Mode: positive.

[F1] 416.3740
147.0487	3.9,
205.0401	4.1,
297.2795	90.0 = C19H37O2+,
298.2816	14.9,
300.2895	3.0,
301.1493	6.3,
354.2934	4.3,
370.2646	4.8,
416.3734	100.0 = C24H50NO4+ (precursor)
Call: Best ion formula, uncertain: C24H50NO4+. This scan alone may not settle the call. Estimated probability 0.78. Retention 6.3 min.

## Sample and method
Species: Homo sapiens
Instrument: maXis
Preparation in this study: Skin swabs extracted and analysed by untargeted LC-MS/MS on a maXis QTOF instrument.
Material: skin swab
Clinical group: psoriasis
Study: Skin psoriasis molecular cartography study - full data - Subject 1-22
